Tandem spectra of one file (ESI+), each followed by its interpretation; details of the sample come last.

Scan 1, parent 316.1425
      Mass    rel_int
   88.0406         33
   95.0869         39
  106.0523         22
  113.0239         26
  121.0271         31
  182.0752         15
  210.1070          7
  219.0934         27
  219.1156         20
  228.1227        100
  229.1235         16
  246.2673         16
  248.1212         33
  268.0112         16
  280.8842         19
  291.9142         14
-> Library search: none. Formula candidates: C13H23N3O4P+, score 0.11. Fragments with one fitting formula: 113.0239 C5H5O3+, 95.0869 C7H11+, 88.0406 C3H6NO2+. Retention time: 0.8 min.

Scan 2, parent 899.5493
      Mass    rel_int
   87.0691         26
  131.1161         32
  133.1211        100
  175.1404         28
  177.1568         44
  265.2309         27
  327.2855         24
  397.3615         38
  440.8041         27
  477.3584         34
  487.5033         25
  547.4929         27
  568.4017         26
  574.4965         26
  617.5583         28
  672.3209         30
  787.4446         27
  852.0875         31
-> Best ion formula, uncertain: C40H83O21+. This ion alone may not settle the call. Retention time: 3.4 min.

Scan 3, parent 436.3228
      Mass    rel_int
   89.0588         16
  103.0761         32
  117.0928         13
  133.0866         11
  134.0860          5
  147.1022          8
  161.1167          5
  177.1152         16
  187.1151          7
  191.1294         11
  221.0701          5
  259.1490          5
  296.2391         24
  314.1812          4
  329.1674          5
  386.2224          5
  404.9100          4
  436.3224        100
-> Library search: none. No confident formula. Fragments with one fitting formula: 117.0928 C6H13O2+, 89.0588 C4H9O2+. Possible markers: 89.0588 (polyethylene glycol unit). Retention time: 5.0 min.

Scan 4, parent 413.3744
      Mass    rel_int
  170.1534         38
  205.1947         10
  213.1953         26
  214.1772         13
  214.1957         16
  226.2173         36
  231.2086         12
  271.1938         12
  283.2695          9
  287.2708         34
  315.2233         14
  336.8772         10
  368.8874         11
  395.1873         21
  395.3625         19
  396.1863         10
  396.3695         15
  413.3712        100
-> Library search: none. Formula candidates: C24H49N2O3+, score 0.81. If right, neutral C24H48N2O3, [M+H]+. Assuming C24H49N2O3+: assigned ions: 395.3625 C24H47N2O2+, 231.2086 C12H27N2O2+, 226.2173 C14H28NO+, 213.1953 C12H25N2O+, 205.1947 C15H25+, 170.1534 C10H20NO+. Mass differences fit H2O to 395.3625. Retention time: 6.7 min.

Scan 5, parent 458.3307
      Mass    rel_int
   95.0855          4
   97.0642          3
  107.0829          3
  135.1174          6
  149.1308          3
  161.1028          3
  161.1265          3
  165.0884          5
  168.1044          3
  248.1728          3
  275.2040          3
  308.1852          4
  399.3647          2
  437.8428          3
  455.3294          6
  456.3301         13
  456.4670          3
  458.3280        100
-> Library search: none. No confident formula. Fragments with one fitting formula: 135.1174 C10H15+. Retention time: 7.0 min.

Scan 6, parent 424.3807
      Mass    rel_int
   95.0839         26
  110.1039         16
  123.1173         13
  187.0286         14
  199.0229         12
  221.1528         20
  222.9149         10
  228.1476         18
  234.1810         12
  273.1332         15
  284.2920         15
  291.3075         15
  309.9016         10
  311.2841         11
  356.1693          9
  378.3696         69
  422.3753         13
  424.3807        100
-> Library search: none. Formula candidates: C26H50NO3+, score 0.43. Retention time: 7.7 min.

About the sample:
Sample origin: Homo sapiens
Acquired on: maXis
Run details: method: C18 reverse phase, ESI positive, maXis; clinical group: healthy; material: facial skin swab; extract: ethanol-water 1:1
Project: Shiseido skin samples
Keywords: skin, beauty products
